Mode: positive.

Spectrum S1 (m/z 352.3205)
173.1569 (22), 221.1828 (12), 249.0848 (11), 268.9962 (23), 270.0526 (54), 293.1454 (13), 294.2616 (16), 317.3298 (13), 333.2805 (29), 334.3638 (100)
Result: Composition C20H43NNaO2+; not identified further. Another ion of the same compound would help confirm this. Much of the strong signal is not assigned to this ion. Retention 2029 s.

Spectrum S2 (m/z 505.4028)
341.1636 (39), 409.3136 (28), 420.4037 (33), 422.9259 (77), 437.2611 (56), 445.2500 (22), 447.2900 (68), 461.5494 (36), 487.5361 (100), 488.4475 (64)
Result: Ion formula probably C30H53N2O4+. A better scan would help confirm this. Much of the strong signal is not assigned to this ion. Retention 2030 s.

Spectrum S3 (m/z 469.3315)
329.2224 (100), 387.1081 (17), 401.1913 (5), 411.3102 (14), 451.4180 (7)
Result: Ion formula probably C28H46NaO4+. A better scan would help confirm this. Much of the strong signal is not assigned to this ion. Retention 2031 s.

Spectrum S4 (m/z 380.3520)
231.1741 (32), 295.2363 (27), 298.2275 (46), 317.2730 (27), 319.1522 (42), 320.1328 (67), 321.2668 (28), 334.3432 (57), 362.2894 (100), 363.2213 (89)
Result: Ion formula probably C22H47NNaO2+. Another ion of the same compound would help confirm this. Much of the strong signal is not assigned to this ion. Retention 2031 s.

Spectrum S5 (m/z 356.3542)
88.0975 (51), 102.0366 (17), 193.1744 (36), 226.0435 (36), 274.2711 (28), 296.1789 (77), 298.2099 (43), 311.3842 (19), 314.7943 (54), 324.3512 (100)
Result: Composition C22H46NO2+; not identified further. Much of the strong signal is not assigned to this ion. Retention 2033 s.

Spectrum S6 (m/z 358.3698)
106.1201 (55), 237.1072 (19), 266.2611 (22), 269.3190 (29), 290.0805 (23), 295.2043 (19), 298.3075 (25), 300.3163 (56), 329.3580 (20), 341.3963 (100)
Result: Ion formula probably C22H48NO2+. Retention 2036 s.

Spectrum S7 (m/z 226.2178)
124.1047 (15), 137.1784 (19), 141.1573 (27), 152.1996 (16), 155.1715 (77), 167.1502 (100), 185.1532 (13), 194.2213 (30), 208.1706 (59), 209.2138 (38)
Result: Ion formula probably C14H28NO+. A better scan would help confirm this. Much of the strong signal is not assigned to this ion. Retention 2037 s.

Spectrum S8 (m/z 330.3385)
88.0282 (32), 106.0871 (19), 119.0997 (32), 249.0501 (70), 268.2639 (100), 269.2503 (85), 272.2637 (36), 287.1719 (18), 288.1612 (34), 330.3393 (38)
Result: Composition C20H44NO2+; not identified further. Much of the strong signal is not assigned to this ion. Retention 2038 s.

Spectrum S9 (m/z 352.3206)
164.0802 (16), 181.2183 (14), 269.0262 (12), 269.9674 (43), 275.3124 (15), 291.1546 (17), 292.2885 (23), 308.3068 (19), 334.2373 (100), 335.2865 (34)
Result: Ion formula probably C20H43NNaO2+. Another ion of the same compound would help confirm this. Much of the strong signal is not assigned to this ion. Retention 2039 s.

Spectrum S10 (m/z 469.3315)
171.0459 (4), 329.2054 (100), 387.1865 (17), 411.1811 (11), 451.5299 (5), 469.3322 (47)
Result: Ion formula probably C28H46NaO4+. A better scan would help confirm this. Retention 2041 s.

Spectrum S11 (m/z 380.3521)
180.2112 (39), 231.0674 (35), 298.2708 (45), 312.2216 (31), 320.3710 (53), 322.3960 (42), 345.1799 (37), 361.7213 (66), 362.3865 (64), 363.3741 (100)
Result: Ion formula probably C22H47NNaO2+. Another ion of the same compound would help confirm this. Much of the strong signal is not assigned to this ion. Retention 2041 s.

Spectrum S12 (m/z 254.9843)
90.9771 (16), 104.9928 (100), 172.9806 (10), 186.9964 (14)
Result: Reads as salt cluster ion (C5H7O6Na4+). (p = 0.97). Retention 2042 s.

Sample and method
Organism or sample type: Homo sapiens
Mass spectrometer: LTQ Orbitrap Velos
Preparation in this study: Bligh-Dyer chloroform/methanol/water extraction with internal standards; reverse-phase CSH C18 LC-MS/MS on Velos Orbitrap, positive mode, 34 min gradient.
Treatment: viral protein S plasmid
Material: cells
Strain: HEK293T
Time: 48 h
Title: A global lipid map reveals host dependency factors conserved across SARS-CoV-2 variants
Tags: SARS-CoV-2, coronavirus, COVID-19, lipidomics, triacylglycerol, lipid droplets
